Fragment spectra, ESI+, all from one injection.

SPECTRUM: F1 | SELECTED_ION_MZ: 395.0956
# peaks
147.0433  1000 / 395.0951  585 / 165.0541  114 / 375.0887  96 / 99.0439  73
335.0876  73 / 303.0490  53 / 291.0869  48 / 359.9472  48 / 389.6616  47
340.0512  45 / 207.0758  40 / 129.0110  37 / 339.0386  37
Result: C18H19O10+; most likely C18H20O11 as [M+H-H2O]+. No structure assigned. This scan alone may not settle the call. Elutes at 3.0 min.
Assigned peaks: m/z 99.0439 C5H7O2+; m/z 147.0433 C9H7O2+; m/z 165.0541 C9H9O3+; m/z 291.0869 C15H15O6+ (loss of C3H4O4); m/z 303.0490 C15H11O7+ (loss of C3H8O3); m/z 395.0951 precursor

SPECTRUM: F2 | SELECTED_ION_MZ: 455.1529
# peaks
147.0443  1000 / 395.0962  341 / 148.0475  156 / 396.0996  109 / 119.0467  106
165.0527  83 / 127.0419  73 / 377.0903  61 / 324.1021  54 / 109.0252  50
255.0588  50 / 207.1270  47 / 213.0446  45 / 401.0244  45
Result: Best ion formula, uncertain: C21H27O11+. This scan alone may not settle the call. Elutes at 3.1 min.
Assigned peaks: m/z 147.0443 C9H7O2+; m/z 395.0962 C18H19O10+ (loss of C3H8O)

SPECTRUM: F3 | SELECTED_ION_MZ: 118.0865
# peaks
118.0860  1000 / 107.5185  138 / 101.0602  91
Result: Composition C5H12NO2+; not identified further. This scan alone may not settle the call. Elutes at 3.5 min.

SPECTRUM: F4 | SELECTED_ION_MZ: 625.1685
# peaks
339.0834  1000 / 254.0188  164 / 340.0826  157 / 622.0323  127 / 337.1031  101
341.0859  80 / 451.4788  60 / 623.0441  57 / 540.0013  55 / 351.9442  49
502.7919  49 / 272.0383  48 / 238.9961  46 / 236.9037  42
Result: Best ion formula, uncertain: C33H30NaO11+. Class: Coumarins and derivatives. Elutes at 5.1 min.
Possible structures for C33H30O11 [M+Na]+ (probability): COc1c2c(c(OCC3OC3(C)C)c3occc13)OC1(C=C2)OC(COc2c3ccoc3cc3oc(=O)ccc23)C(C)(C)O1 (0.12); C=C(C)C(COc1c2occc2c(OC)c2ccc(=O)oc12)OC(C)(C)C(O)COc1c2ccoc2cc2oc(=O)ccc12 (0.07); COc1c2ccoc2c(OCC2OC3(C=Cc4cc5ccoc5c(OCC5OC5(C)C)c4O3)OC2(C)C)c2oc(=O)ccc12 (in silico) (0.03); something else (0.78)

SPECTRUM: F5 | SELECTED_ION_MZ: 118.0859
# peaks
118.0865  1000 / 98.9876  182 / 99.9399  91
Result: Composition C5H12NO2+; not identified further. This scan alone may not settle the call. Elutes at 5.6 min.

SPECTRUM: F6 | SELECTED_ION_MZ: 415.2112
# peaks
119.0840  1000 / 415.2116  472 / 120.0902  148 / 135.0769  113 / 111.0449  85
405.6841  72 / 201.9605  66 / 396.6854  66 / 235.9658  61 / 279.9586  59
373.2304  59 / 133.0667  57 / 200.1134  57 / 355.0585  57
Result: C24H31O6+; most likely C24H30O6 as [M+H]+. No structure assigned. Elutes at 6.2 min.
Assigned peaks: m/z 111.0449 C6H7O2+; m/z 119.0840 C9H11+; m/z 415.2116 precursor

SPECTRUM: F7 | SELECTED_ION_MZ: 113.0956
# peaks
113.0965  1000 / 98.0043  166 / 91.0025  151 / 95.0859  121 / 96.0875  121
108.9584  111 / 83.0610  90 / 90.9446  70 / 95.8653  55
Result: C7H13O+; most likely C7H12O as [M+H]+. No structure assigned. Elutes at 6.2 min.

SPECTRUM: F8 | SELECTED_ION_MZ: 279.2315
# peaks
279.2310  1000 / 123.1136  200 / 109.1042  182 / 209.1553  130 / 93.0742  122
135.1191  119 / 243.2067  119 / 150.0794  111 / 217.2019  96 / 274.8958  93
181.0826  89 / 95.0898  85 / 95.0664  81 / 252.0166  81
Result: Composition C18H31O2+; not identified further. This scan alone may not settle the call. Elutes at 9.0 min.

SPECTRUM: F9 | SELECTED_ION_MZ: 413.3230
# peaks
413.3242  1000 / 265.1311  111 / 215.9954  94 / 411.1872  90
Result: Composition C22H46NaO5+; not identified further. Another ion of the same compound would help confirm this. Elutes at 9.7 min.

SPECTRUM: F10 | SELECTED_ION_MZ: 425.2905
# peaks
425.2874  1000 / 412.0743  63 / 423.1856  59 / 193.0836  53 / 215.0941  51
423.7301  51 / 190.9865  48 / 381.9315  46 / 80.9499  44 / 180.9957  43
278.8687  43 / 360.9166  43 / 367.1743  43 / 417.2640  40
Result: Best ion formula, uncertain: C22H42NaO6+. Another ion of the same compound would help confirm this. Elutes at 9.9 min.

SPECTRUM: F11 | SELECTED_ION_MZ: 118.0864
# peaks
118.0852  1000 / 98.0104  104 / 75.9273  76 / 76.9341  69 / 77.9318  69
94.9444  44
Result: Composition C5H12NO2+; not identified further. Elutes at 11.6 min.

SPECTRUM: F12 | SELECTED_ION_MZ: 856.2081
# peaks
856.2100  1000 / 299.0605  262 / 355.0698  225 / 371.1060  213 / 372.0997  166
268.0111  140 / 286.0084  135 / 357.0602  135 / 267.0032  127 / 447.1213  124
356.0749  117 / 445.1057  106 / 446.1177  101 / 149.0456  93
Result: Best ion formula, uncertain: C42H40NaO18+. The selected precursor is its M+1 isotope peak. Elutes at 13.4 min.

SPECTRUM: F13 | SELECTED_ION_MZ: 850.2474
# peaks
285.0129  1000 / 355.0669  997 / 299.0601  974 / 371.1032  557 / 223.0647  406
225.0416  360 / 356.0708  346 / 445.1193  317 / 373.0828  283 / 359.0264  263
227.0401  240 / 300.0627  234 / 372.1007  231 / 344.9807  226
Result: Reads as siloxane background ion. Elutes at 13.4 min.

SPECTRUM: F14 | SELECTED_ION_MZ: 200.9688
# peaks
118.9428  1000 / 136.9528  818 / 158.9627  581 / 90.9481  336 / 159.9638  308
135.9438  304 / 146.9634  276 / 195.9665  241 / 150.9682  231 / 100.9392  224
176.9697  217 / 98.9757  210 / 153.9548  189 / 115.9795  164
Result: Reads as inorganic or metal-containing ion. This scan alone may not settle the call. Elutes at 15.0 min.

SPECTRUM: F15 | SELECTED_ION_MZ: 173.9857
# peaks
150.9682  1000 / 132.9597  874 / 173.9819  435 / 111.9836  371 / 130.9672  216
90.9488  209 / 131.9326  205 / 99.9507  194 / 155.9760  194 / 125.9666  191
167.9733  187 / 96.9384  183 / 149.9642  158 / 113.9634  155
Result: Reads as inorganic or metal-containing ion. This scan alone may not settle the call. Elutes at 15.0 min.

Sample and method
Species: Citrus medica
MS platform: maXis 4G
Run details: extract: ethanol; strain: Citron; material: leaf
Data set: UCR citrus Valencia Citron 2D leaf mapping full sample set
